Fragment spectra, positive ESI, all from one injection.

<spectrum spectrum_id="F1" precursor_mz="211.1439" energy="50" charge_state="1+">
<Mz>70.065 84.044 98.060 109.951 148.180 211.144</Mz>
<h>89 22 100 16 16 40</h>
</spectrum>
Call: [M+H]+ of C11H18N2O2; a weak lead is Cyclo(proline-leucine), CC(C)CC1NC(=O)C2CCCN2C1=O or something close to it. Likely class: Carboxylic acids and derivatives. Retention 898 s.
Peak formulas, by exact mass: 211.144 precursor | 98.060 C5H8NO+ loss of C6H11NO | 84.044 C4H6NO+ loss of C7H13NO | 70.065 C4H8N+ loss of C7H11NO2
Ranked candidates for C11H18N2O2 [M+H]+: Cyclo(proline-leucine), CC(C)CC1NC(=O)C2CCCN2C1=O 0.48 | something else 0.52

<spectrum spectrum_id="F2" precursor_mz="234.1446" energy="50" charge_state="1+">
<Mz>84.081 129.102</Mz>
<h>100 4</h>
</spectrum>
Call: [M+H]+ of C9H19N3O4; probably Seryl-lysine, NCCCCC(NC(=O)C(N)CO)C(=O)O or a near isomer. Likely class: Carboxylic acids and derivatives. Retention 898 s.
Peak formulas, by exact mass: 129.102 C6H13N2O+ loss of C3H7NO3 | 84.081 C5H10N+ loss of C4H10N2O4
Ranked candidates for C9H19N3O4 [M+H]+: Seryl-lysine, NCCCCC(NC(=O)C(N)CO)C(=O)O 0.76 | something else 0.24

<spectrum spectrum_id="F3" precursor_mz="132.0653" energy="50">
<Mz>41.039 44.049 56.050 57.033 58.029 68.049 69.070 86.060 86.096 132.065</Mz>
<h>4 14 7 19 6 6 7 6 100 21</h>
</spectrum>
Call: Composition C5H10NO3+; not identified further. Some main peaks are unassigned, so the spectrum may be mixed. The spectrum may be mixed. Retention 898 s.

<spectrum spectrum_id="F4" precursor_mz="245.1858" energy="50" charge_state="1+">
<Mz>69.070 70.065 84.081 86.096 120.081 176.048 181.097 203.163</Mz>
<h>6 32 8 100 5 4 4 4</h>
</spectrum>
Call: [M+H]+ of C12H24N2O3; a weak lead is H-Leu-Ile-OH, CCC(C)C(NC(=O)C(N)CC(C)C)C(=O)O or something close to it. Likely class: Carboxylic acids and derivatives. Retention 898 s.
Peak formulas, by exact mass: 203.163 C11H23O3+ loss of CH2N2 | 120.081 C8H10N+ loss of C4H15NO3 | 86.096 C5H12N+ loss of C7H13NO3 | 84.081 C5H10N+ loss of C7H15NO3 | 70.065 C4H8N+ loss of C8H17NO3 | 69.070 C5H9+ loss of C7H16N2O3

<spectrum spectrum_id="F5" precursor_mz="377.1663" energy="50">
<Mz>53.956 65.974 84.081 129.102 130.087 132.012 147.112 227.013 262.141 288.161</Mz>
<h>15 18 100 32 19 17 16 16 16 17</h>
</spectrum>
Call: [M+H]+ of C14H24N4O8; a weak lead is aspartylaspartyllysine, NCCCCC(NC(=O)C(CC(=O)O)NC(=O)C(N)CC(=O)O)C(=O)O or something close to it. Likely class: Polypeptides. Retention 898 s.
Peak formulas, by exact mass: 147.112 C6H15N2O2+ | 130.087 C6H12NO2+ | 129.102 C6H13N2O+ | 84.081 C5H10N+
Ranked candidates for C14H24N4O8 [M+H]+: Lys-Asp-Asp, NCCCCC(N)C(=O)NC(CC(=O)O)C(=O)NC(CC(=O)O)C(=O)O 0.30 | aspartylaspartyllysine, NCCCCC(NC(=O)C(CC(=O)O)NC(=O)C(N)CC(=O)O)C(=O)O 0.15 | Asp-Lys-Asp, NCCCCC(NC(=O)C(N)CC(=O)O)C(=O)NC(CC(=O)O)C(=O)O 0.08 | something else 0.47

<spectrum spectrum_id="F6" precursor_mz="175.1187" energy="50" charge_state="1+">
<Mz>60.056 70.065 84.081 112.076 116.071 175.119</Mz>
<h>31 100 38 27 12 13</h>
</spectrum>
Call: [M+H]+ of C6H14N4O2, probably Arginine, NC(N)=NCCCC(N)C(=O)O. Likely class: Carboxylic acids and derivatives. Retention 899 s.
Peak formulas, by exact mass: 175.119 precursor | 116.071 C5H10NO2+ from *CCCC(N)C(=O)O | 84.081 C5H10N+ loss of CH5N3O2 | 70.065 C4H8N+ loss of C2H7N3O2
Ranked candidates for C6H14N4O2 [M+H]+: Arginine, NC(N)=NCCCC(N)C(=O)O 0.75 | something else 0.25

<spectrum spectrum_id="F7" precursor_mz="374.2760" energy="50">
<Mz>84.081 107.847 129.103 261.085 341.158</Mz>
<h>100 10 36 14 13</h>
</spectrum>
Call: C17H36N5O4+; most likely C17H35N5O4 as [M+H]+. No structure assigned. This scan alone may not settle the call. Retention 899 s.
Peak formulas, by exact mass: 129.103 C6H13N2O+ | 84.081 C5H10N+
Ranked candidates for C17H35N5O4 [M+H]+: Lys-Lys-Val, CC(C)C(NC(=O)C(CCCCN)NC(=O)C(N)CCCCN)C(=O)O 0.17 | lysylvalyllysine, CC(C)C(NC(=O)C(N)CCCCN)C(=O)NC(CCCCN)C(=O)O 0.07 | something else 0.76

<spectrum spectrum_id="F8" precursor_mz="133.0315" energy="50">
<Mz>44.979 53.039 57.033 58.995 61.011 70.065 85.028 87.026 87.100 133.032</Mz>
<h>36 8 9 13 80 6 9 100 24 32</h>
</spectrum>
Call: C5H9O2S+; most likely C5H8O2S as [M+H]+. No structure assigned. The spectrum may be mixed. Retention 900 s.
Peak formulas, by exact mass: 133.032 precursor | 87.026 C4H7S+ loss of CH2O2 | 85.028 C4H5O2+ loss of CH4S | 61.011 C2H5S+ loss of C3H4O2 | 58.995 C2H3S+ loss of C3H6O2 | 57.033 C3H5O+ loss of C2H4OS | 53.039 C4H5+ loss of CH4O2S | 44.979 CHS+ loss of C4H8O2
Ranked candidates for C5H8O2S [M+H]+: 3-methylsulfanyloxolan-2-one, CSC1CCOC1=O 0.19 | something else 0.81

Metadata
Source: Escherichia coli
Acquired on: Thermo Orbitrap Exploris 240
Strain: clinical isolate
Time: 0 h
Material: culture supernatant
Dose: 4x MIC
Study: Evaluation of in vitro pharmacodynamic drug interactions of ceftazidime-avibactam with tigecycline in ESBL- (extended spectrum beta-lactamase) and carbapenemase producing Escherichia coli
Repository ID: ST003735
